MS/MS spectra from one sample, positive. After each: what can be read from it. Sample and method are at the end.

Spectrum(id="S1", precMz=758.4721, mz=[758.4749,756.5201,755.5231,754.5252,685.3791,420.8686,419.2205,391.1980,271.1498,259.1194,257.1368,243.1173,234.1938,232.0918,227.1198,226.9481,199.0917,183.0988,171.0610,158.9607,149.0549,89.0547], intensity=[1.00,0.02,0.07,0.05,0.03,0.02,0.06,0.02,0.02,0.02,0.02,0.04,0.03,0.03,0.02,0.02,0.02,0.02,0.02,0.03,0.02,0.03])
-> Ion formula C32H72NO18+; adduct and structure open. Another ion of the same compound would help confirm this. Retention 876 s.

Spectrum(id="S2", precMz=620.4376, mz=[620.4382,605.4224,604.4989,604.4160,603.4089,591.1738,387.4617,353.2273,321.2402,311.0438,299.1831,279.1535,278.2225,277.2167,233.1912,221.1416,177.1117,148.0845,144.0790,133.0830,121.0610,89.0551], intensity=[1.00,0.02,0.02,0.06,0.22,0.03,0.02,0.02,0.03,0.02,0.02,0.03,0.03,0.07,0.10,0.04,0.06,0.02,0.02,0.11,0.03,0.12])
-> Ion C32H62NO10+, likely [M+NH4]+ of C32H58O10; structure open. Class: Phenol ethers. (p = 0.78). Retention 882 s.
Peak assignments: m/z 299.1831 C16H27O5+; m/z 321.2402 C20H33O3+; m/z 603.4089 C32H59O10+ (NH3 lost); m/z 620.4382 C32H62NO10+ precursor
Possible structures for C32H58O10 [M+NH4]+ (probability): CCCCCCCCc1ccc(OCCOCCOCCOCCOCCOCCOCCOCCOCCO)cc1: 0.45; CC(C)CCCCCc1ccc(OCCOCCOCCOCCOCCOCCOCCOCCOCCO)cc1: 0.10; something else: 0.45

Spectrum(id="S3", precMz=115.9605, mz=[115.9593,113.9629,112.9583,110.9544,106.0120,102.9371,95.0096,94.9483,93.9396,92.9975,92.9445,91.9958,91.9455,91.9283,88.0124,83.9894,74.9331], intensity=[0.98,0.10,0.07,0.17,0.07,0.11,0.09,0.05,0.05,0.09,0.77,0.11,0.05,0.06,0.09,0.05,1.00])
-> Likely inorganic or metal-containing ion. (p = 0.80). Retention 882 s.

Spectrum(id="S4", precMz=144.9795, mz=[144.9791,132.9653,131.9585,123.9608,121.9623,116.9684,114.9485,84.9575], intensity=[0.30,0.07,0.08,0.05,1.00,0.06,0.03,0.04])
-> Likely inorganic or metal-containing ion. (p = 0.80). Retention 882 s.

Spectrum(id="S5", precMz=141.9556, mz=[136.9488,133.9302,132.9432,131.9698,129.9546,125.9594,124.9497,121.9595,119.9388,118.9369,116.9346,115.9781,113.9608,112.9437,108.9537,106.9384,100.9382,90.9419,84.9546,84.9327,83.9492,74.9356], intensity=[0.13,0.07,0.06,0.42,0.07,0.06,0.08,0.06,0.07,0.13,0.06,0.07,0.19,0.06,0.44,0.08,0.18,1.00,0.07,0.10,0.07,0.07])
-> Likely inorganic or metal-containing ion. (p = 0.80). Retention 885 s.

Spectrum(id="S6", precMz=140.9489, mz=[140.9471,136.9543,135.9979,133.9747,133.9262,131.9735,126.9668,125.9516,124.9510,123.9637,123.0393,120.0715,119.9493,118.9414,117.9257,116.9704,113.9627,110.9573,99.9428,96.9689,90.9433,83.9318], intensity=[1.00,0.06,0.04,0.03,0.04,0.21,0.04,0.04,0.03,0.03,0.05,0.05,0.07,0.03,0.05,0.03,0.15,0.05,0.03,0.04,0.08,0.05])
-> Likely inorganic or metal-containing ion. A better scan would help confirm this. (p = 0.78). Retention 887 s.

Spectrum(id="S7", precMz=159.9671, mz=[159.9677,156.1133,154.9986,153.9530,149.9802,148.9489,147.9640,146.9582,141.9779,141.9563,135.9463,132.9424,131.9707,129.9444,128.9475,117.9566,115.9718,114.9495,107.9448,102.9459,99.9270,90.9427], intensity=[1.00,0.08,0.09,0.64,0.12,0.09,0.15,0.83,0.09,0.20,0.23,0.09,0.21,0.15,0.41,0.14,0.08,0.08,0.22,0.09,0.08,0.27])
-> Likely inorganic or metal-containing ion. (p = 0.80). Retention 891 s.

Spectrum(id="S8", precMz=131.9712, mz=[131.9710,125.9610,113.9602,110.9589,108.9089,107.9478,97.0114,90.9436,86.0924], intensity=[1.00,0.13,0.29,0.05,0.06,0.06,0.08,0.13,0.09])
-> Likely inorganic or metal-containing ion. A better scan would help confirm this. (p = 0.78). Retention 895 s.

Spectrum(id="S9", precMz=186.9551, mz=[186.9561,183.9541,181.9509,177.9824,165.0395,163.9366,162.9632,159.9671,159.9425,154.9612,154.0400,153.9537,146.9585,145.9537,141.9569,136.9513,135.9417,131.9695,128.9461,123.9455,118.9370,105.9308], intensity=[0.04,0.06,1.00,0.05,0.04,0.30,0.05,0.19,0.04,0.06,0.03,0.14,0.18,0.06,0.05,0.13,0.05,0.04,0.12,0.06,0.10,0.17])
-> Likely inorganic or metal-containing ion. (p = 0.80). Retention 896 s.

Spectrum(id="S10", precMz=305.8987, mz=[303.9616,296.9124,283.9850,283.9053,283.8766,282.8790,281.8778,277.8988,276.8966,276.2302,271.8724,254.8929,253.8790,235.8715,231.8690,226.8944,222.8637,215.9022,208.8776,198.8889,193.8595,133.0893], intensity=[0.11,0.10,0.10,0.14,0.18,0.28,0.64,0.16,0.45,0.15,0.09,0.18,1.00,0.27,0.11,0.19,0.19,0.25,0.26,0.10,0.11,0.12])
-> Likely inorganic or metal-containing ion. A better scan would help confirm this. (p = 0.78). Retention 896 s.

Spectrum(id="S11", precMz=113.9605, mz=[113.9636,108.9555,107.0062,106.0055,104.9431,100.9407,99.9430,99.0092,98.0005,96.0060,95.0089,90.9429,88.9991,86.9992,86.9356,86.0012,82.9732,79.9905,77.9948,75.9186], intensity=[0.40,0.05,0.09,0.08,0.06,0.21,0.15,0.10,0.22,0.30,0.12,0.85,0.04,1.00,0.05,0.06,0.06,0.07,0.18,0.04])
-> Likely inorganic or metal-containing ion. A better scan would help confirm this. (p = 0.73). Retention 897 s.

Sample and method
MS platform: maXis 4G
This injection: run type: blank
Study: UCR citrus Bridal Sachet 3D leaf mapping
Keywords: citrus, orange, HLB, greening, leaf
Repository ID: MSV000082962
